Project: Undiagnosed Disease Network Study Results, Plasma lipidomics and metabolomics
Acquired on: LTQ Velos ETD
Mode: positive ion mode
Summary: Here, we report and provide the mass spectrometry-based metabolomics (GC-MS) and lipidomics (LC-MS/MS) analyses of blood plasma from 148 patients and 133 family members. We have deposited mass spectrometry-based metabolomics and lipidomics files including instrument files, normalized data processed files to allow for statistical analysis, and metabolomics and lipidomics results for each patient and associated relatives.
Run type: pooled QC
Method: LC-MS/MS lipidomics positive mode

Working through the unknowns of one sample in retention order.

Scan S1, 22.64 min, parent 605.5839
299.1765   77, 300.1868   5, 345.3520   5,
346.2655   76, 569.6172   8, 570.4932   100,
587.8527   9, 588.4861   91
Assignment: Likely inorganic or metal-containing ion. This scan alone may not settle the call.

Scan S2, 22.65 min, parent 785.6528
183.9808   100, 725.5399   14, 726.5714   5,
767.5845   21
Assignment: Best ion formula, uncertain: C45H90N2O6P+.

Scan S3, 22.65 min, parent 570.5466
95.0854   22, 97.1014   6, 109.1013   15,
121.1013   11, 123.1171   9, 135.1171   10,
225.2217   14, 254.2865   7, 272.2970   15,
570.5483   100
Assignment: Best ion formula, uncertain: C35H72NO4+. This scan alone may not settle the call.

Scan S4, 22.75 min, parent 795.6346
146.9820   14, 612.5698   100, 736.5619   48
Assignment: Ion C44H89N2NaO6P+, likely [M+Na]+ of C44H89N2O6P; structure open.

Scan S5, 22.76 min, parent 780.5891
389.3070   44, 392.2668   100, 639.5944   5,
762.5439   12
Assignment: Best ion formula, uncertain: C45H83NO7P+. This scan alone may not settle the call.

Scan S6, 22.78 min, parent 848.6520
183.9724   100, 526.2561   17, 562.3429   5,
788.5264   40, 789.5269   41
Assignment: Best ion formula, uncertain: C50H91NO7P+. This scan alone may not settle the call. Much of the strong signal is not assigned to this ion.

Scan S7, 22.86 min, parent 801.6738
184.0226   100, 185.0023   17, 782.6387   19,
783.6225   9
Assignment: Best ion formula, uncertain: C46H92N2O6P+. The selected precursor is its M+2 isotope peak.

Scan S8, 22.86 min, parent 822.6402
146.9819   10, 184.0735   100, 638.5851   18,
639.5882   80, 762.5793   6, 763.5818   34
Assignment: A weak lead: PC O-40:5, C48H88NO7P, [M+H]+.

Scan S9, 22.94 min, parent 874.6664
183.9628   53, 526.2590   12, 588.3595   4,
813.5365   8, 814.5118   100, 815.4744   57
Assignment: Best ion formula, uncertain: C52H93NO7P+. This scan alone may not settle the call. Much of the strong signal is not assigned to this ion.

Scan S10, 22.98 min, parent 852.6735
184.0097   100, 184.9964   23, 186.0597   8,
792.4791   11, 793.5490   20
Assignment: Best ion formula, uncertain: C50H93NO7P+. The selected precursor is its M+2 isotope peak.

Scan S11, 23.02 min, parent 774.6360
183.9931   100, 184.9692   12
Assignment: Best ion formula, uncertain: C44H89NO7P+. This scan alone may not settle the call.

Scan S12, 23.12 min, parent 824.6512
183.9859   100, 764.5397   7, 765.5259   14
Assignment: Best ion formula, uncertain: C48H91NO7P+. This scan alone may not settle the call.

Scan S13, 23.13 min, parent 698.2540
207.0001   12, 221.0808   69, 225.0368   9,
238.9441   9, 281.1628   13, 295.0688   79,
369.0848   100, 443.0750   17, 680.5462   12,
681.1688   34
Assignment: Likely siloxane background ion. This scan alone may not settle the call.

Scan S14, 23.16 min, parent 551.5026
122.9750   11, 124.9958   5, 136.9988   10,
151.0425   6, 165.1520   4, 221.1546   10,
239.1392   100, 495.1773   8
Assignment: The ion is C35H67O4+. This scan alone may not settle the call. Much of the strong signal is not assigned to this ion.

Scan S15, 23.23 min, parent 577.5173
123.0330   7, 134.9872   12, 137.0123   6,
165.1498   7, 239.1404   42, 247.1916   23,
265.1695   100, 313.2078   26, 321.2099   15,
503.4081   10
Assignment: The ion is C37H69O4+. This scan alone may not settle the call. Much of the strong signal is not assigned to this ion.

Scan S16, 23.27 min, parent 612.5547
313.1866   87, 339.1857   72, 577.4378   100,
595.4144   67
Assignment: Best ion formula, uncertain: C37H74NO5+. Much of the strong signal is not assigned to this ion.

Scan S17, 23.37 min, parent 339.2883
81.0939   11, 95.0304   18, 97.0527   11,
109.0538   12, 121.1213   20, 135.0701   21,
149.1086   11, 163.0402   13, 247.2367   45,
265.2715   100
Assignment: The ion is C21H39O3+. This scan alone may not settle the call. Much of the strong signal is not assigned to this ion.

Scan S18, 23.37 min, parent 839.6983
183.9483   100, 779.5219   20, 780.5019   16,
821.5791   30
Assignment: The ion is C49H96N2O6P+. This scan alone may not settle the call. Much of the strong signal is not assigned to this ion.

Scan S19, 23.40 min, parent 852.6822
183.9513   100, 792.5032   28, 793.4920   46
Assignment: Best ion formula, uncertain: C50H95NO7P+. This scan alone may not settle the call. Much of the strong signal is not assigned to this ion.

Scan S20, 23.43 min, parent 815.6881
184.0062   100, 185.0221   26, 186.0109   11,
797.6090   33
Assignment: Best ion formula, uncertain: C47H94N2O6P+. The selected precursor is its M+2 isotope peak.

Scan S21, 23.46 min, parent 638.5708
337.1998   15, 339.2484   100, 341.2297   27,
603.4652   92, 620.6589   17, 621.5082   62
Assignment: The ion is C39H76NO5+. This scan alone may not settle the call. Much of the strong signal is not assigned to this ion.

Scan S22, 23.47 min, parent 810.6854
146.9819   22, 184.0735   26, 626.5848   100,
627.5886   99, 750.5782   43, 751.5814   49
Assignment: Best ion formula, uncertain: C48H92NO8+.

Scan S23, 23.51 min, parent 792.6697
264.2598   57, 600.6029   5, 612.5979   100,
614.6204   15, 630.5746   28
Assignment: Best ion formula, uncertain: C48H90NO7+. This scan alone may not settle the call.

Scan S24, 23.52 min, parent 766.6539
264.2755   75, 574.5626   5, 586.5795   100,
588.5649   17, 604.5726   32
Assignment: Ion C46H88NO7+, likely [M+H-H2O]+ of C46H89NO8; structure open. This scan alone may not settle the call.

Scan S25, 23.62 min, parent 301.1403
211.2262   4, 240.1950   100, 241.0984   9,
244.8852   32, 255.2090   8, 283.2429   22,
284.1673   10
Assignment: The ion is C16H22NaO4+. This ion alone may not settle the call. Much of the strong signal is not assigned to this ion.

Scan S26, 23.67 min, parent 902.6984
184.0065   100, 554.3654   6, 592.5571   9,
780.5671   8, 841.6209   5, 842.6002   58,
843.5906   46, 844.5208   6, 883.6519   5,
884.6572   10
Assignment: Best ion formula, uncertain: C54H97NO7P+. This scan alone may not settle the call.

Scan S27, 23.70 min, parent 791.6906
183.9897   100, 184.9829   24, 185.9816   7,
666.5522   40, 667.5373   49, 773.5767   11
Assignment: Best ion formula, uncertain: C45H94N2O6P+. The selected precursor is its M+2 isotope peak.

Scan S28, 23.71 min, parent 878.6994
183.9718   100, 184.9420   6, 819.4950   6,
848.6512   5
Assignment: The ion is C52H97NO7P+. This scan alone may not settle the call. Much of the strong signal is not assigned to this ion.

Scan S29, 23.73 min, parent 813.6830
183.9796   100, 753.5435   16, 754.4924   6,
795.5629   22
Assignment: Best ion formula, uncertain: C47H94N2O6P+.

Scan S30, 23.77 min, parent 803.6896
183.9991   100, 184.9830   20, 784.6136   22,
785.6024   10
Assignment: Best ion formula, uncertain: C46H94N2O6P+. The selected precursor is its M+2 isotope peak.

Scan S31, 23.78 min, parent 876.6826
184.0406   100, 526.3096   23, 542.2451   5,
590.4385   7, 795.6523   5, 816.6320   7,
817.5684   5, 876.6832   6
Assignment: Best ion formula, uncertain: C52H95NO7P+. This scan alone may not settle the call.

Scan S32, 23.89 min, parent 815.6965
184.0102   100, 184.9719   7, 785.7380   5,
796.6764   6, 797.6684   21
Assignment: Best ion formula, uncertain: C47H96N2O6P+. This scan alone may not settle the call.

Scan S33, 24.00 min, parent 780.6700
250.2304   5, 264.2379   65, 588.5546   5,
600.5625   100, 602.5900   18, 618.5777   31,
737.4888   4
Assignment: The ion is C47H90NO7+. This scan alone may not settle the call.

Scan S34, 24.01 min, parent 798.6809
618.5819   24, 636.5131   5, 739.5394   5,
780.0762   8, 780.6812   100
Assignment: Best ion formula, uncertain: C47H92NO8+.
